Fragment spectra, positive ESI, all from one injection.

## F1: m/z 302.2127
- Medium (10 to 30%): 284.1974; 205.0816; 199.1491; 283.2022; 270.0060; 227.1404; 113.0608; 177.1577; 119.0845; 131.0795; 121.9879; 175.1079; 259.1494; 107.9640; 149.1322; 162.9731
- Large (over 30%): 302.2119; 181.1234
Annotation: Tentative composition C19H28NO2+. RT = 4.3 min

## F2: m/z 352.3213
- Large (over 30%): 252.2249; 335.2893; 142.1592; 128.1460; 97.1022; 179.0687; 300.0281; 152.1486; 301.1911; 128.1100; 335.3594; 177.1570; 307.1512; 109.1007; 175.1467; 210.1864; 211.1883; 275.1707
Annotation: The ion is C22H42NO2+. This scan alone may not settle the call. Much of the strong signal is not assigned to this ion. RT = 7.5 min

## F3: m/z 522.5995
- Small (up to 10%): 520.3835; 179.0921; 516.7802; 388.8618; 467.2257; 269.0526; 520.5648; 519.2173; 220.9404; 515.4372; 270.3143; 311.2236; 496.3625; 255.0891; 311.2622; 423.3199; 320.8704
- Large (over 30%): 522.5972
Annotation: Tentative composition C36H76N+. This scan alone may not settle the call. RT = 9.4 min

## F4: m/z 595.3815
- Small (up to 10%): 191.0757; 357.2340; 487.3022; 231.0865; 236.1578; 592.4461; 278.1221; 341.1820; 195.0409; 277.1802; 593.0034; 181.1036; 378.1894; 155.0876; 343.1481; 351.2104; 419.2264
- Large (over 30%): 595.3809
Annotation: Tentative composition C31H56NaO9+. This ion alone may not settle the call. RT = 6.3 min

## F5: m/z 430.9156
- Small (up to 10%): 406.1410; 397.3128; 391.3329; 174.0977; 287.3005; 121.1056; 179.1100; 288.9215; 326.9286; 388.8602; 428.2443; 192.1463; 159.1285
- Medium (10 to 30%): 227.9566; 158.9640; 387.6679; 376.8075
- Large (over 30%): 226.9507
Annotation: Likely inorganic or metal-containing ion. This scan alone may not settle the call. RT = 9.5 min

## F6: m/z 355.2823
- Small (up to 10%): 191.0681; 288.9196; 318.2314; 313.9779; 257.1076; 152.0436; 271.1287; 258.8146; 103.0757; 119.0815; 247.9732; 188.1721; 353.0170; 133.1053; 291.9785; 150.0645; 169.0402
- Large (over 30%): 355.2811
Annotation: Tentative composition C21H39O4+. This scan alone may not settle the call. RT = 6.7 min

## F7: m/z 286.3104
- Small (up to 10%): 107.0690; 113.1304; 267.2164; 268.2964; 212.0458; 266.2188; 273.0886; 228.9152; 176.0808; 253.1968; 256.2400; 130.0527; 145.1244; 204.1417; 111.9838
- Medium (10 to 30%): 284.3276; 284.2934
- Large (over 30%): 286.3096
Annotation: The ion is C18H40NO+. This scan alone may not settle the call. RT = 7.1 min

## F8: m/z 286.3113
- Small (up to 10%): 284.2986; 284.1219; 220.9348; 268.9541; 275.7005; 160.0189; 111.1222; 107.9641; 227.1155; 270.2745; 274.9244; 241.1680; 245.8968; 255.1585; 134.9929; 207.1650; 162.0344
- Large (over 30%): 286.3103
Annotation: The ion is C18H40NO+. This scan alone may not settle the call. RT = 8.9 min

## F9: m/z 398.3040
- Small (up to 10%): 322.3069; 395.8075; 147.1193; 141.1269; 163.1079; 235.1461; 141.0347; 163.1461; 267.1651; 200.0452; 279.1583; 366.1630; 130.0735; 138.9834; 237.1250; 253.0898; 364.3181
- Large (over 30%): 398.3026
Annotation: Tentative composition C24H41NNaO2+. This ion alone may not settle the call. RT = 8.3 min

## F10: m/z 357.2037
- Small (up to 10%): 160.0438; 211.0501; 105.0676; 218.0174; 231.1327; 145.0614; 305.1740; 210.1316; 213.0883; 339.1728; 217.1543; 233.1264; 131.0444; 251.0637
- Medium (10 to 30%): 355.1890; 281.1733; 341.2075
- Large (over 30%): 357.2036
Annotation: Tentative composition C20H30NaO4+. This scan alone may not settle the call. RT = 3.8 min

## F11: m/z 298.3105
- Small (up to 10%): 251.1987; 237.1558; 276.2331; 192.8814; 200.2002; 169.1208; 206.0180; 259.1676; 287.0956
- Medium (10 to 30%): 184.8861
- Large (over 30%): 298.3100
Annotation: Tentative composition C19H40NO+. RT = 9.9 min

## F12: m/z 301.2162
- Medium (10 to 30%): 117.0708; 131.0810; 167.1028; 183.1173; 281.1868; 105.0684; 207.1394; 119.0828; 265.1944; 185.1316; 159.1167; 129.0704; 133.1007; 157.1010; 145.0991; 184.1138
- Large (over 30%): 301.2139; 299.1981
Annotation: The ion is C20H29O2+. RT = 5.7 min

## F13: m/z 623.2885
- Small (up to 10%): 546.2574; 573.2493 [C35H33N4O4+ (CH6O2 lost)]; 226.9546; 606.2815; 574.2496; 517.2289; 607.2841; 486.2065; 499.2093 [C31H31O6+]; 547.2584; 500.2130 [C29H30N3O5+]; 477.2219; 487.2032 [C32H27N2O3+]; 536.2692; 503.2451
- Medium (10 to 30%): 545.2543 [C34H33N4O3+ (C2H6O3 lost)]; 605.2763 [C36H37N4O5+ (H2O lost)]
- Large (over 30%): 623.2884 [C36H39N4O6+ precursor]
Annotation: Ion C36H39N4O6+, likely [M+H]+ of C36H38N4O6; structure open. This scan alone may not settle the call. RT = 9.4 min

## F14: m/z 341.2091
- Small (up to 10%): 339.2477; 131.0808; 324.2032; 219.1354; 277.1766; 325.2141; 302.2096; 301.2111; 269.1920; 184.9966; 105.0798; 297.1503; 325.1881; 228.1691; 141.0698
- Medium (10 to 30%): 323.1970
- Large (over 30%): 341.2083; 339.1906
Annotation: Tentative composition C22H29O3+. This scan alone may not settle the call. RT = 5.2 min

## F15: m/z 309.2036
- Small (up to 10%): 293.0679; 96.9869; 307.1538; 195.0972 [C9H16NaO3+]; 165.0971; 167.0999; 292.1961; 307.1877; 137.0540
- Medium (10 to 30%): 207.0991 [C10H16NaO3+]; 166.0946; 221.1125 [C11H18NaO3+ (C5H12O lost)]; 291.1882; 150.0938; 205.0793; 268.2246
- Large (over 30%): 149.0919 [C8H14NaO+]; 309.2038 [C16H30NaO4+ precursor]
Annotation: Ion C16H30NaO4+, likely [M+Na]+ of C16H30O4; structure open. This scan alone may not settle the call. RT = 5.0 min

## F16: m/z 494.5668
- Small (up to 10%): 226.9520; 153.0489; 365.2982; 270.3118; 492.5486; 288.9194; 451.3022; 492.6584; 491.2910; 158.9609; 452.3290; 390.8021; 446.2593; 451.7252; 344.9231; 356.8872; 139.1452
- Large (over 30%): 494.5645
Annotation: Tentative composition C34H72N+. This scan alone may not settle the call. RT = 9.5 min

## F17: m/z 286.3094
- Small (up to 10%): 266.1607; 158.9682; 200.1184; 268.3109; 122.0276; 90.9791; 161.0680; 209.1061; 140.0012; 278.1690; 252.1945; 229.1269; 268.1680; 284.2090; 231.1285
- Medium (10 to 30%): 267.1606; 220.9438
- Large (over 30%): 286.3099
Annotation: Tentative composition C18H40NO+. This scan alone may not settle the call. RT = 7.9 min

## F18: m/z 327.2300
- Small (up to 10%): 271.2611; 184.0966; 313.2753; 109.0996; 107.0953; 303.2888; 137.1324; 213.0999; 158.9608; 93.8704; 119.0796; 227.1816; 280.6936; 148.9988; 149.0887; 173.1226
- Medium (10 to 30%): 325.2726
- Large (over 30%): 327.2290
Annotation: The ion is C20H32NaO2+. This ion alone may not settle the call. RT = 8.2 min

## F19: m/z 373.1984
- Small (up to 10%): 199.0833; 220.1173; 221.0764 [C10H14NaO4+]; 293.2043; 356.1971; 371.1606; 340.2023; 341.1755 [C19H26NaO4+ (CH4O lost)]; 355.1860 [C20H28NaO4+ (H2O lost)]
- Medium (10 to 30%): 220.0659; 287.1244; 191.0678 [C9H12NaO3+]; 371.2227; 216.1085; 241.1534 [C15H22NaO+]; 371.1932
- Large (over 30%): 219.0620 [C10H12NaO4+]; 373.1968
Annotation: Tentative composition C20H30NaO5+. RT = 4.5 min

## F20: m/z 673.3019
- Small (up to 10%): 336.9308; 456.2259; 600.2624; 347.1900; 599.2443; 640.4515; 183.0640; 284.1392; 255.1431; 481.2254; 378.2979; 489.2801; 510.1997; 583.2504; 382.2997; 601.2681
- Medium (10 to 30%): 627.2615 [C36H36N4NaO5+ (C2H6O lost)]
- Large (over 30%): 673.2991 [C38H42N4NaO6+ precursor]
Annotation: Ion C38H42N4NaO6+, likely [M+Na]+ of C38H42N4O6; structure open. This scan alone may not settle the call. RT = 10.1 min

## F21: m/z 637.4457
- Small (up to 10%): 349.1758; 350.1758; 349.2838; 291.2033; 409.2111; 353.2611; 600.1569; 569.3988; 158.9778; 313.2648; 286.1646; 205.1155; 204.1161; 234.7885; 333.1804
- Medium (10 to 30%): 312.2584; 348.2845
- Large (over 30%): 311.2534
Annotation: Tentative composition C33H66O9P+. Much of the strong signal is not assigned to this ion. RT = 7.1 min

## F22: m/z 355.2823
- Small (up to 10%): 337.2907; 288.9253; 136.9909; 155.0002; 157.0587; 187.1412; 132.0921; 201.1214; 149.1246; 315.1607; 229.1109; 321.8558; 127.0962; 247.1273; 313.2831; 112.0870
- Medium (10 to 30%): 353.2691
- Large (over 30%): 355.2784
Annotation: Tentative composition C19H40NaO4+. This ion alone may not settle the call. RT = 7.4 min

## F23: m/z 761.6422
- Small (up to 10%): 250.1734; 221.1753 [C11H25O4+]; 374.3033; 178.1183 [C9H17NNaO+]; 385.2456; 394.3181; 401.2085; 192.1312; 263.1773; 222.1752; 150.0891 [C7H13NNaO+]; 136.0715 [C6H11NNaO+]; 391.2469; 164.1066 [C10H14NO+]; 101.9373
- Medium (10 to 30%): 262.1755 [C14H25NNaO2+]
- Large (over 30%): 392.3113; 393.3150
Annotation: Tentative composition C44H86N2NaO6+. RT = 7.5 min

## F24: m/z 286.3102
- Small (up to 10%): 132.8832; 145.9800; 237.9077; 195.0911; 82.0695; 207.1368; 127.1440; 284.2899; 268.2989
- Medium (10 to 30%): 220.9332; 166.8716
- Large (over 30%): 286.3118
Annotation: Tentative composition C18H40NO+. This scan alone may not settle the call. RT = 8.4 min

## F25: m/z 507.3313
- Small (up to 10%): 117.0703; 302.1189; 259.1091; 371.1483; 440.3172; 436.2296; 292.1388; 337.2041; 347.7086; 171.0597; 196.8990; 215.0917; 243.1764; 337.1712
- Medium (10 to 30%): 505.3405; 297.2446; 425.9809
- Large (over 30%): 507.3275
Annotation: Tentative composition C29H47O7+. This scan alone may not settle the call. RT = 6.4 min

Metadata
Species: Cyanobacteria
MS platform: maXis
Preparation in this study: Cyanobacterial extracts fractionated in 96-well plates, analyzed by LC-ESI-qToF MS/MS on a maXis instrument.
Method: LC-ESI-qToF MS/MS, maXis
Data set: Cyanobacteria
